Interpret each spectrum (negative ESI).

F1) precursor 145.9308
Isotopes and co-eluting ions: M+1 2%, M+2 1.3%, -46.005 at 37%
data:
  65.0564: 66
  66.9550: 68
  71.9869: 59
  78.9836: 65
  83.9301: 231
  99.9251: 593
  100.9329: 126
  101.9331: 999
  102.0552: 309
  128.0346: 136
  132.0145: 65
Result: Likely inorganic or metal-containing ion. Retention time: 7.2 min. CE 35.

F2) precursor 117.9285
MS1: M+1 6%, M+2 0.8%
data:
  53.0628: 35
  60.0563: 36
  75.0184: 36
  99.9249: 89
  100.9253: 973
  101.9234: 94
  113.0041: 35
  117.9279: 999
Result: Likely inorganic or metal-containing ion. A better scan would help confirm this. Retention time: 7.2 min. CE 35.

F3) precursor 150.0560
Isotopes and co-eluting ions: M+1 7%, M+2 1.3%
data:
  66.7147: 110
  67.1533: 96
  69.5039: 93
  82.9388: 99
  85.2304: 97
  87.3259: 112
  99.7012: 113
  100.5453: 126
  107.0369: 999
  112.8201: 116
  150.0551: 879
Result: Ion C8H8NO2-, likely [M-H]- of C8H9NO2; structure open. A better scan would help confirm this. Retention time: 7.2 min. CE 35.
Candidates for C8H9NO2 [M-H]-, with the chance of each: Acetaminophen, CC(=O)Nc1ccc(O)cc1: 0.47; 2-Acetamidophenol, CC(=O)Nc1ccccc1O: 0.04; other: 0.49

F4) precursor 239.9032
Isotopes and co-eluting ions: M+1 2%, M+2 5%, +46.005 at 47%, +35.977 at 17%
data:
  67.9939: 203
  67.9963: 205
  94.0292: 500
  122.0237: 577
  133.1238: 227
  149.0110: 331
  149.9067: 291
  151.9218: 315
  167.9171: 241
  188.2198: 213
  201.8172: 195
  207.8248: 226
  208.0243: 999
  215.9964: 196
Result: Likely inorganic or metal-containing ion. A better scan would help confirm this. Retention time: 7.2 min. CE 35.

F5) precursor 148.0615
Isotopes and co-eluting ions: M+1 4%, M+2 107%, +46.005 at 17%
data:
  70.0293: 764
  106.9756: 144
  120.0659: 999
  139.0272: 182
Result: Precursor loses CO to 120.0659. Ion C5H10NO4-, likely [M-H]- of C5H11NO4; structure open. A better scan would help confirm this. Retention time: 7.2 min. CE 35.
Candidates for C5H11NO4 [M-H]-, with the chance of each: N-[1,3-dihydroxy-2-(hydroxymethyl)propan-2-yl]formamide, O=CNC(CO)(CO)CO: 0.39; N-(2,3,4-trihydroxybutyl)formamide, O=CNCC(O)C(O)CO: 0.04; other: 0.57

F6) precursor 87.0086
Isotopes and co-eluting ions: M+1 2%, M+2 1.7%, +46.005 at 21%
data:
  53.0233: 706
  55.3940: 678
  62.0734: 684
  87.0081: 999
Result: Best ion formula, uncertain: C3H3O3-. A better scan would help confirm this. Much of the strong signal is not assigned to this ion. Retention time: 7.2 min. CE 35.

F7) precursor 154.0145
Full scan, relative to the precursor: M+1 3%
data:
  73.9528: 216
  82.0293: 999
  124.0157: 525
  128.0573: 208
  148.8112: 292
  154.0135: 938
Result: Ion C6H4NO4-, likely [M-H]- of C6H5NO4; structure open. Retention time: 7.2 min. CE 35.

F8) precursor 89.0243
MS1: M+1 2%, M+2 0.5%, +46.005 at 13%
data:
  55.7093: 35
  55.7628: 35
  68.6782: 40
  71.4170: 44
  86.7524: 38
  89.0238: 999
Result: Composition C3H5O3-; not identified further. A better scan would help confirm this. Retention time: 7.2 min. CE 35.

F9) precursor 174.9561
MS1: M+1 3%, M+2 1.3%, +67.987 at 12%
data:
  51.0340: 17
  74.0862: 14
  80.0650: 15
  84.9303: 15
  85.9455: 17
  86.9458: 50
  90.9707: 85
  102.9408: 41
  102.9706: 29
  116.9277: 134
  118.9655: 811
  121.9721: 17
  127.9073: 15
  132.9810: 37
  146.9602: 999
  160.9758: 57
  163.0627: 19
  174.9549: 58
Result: Reads as calcium adduct ion (CaC3H3O6-). Retention time: 7.3 min. CE 35.

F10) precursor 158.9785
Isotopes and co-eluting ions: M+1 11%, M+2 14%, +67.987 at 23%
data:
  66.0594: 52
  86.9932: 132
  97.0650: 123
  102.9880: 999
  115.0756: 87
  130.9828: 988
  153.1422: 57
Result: Reads as magnesium adduct ion (MgC3H3O6-). Retention time: 7.3 min. CE 35.

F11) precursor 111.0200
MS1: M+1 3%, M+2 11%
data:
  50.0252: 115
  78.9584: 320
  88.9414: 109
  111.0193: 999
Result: Best ion formula, uncertain: C4H3N2O2-. Retention time: 7.3 min. CE 35.

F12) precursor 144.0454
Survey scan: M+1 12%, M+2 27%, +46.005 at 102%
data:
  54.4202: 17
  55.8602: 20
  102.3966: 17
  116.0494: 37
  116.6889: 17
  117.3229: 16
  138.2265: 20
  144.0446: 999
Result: Precursor loses CO to 116.0494. Composition C9H6NO-; not identified further. A better scan would help confirm this. Retention time: 7.3 min. CE 35.

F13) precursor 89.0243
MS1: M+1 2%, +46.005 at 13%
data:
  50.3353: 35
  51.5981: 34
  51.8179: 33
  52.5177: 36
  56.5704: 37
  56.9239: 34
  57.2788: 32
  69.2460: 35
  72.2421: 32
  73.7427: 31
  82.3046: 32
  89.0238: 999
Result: Composition C3H5O3-; not identified further. A better scan would help confirm this. Retention time: 7.3 min. CE 35.

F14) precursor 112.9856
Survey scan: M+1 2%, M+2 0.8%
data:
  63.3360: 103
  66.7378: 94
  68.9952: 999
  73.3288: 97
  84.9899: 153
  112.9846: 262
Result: Precursor loses CO to 84.9899, CO2 to 68.9952. Fragment formulas: 84.9899 CF3O-, 68.9952 CF3-. Composition C2F3O2-; not identified further. Retention time: 7.3 min. CE 35.

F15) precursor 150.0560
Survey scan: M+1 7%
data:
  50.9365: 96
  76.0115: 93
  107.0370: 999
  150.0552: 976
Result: Best ion formula, uncertain: C8H8NO2-. Retention time: 7.3 min. CE 35.
Candidates for C8H9NO2 [M-H]-, with the chance of each: Acetaminophen, CC(=O)Nc1ccc(O)cc1: 0.14; other: 0.86

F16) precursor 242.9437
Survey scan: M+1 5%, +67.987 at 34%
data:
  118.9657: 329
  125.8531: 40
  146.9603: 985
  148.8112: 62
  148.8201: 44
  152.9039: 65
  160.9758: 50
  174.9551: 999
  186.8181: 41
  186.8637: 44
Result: Likely inorganic or metal-containing ion. A better scan would help confirm this. Retention time: 7.3 min. CE 35.

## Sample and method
Source: Homo sapiens
Instrument: Thermo Fusion Tribrid Orbitrap
Study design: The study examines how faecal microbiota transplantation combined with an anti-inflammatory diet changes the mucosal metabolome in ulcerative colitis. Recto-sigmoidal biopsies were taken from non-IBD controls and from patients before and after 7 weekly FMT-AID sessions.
Material: colon biopsy
Treatment: before FMT-AID
Clinical group: ulcerative colitis
This injection: factor: Pre-FMT; sample source: Biopsy
Project: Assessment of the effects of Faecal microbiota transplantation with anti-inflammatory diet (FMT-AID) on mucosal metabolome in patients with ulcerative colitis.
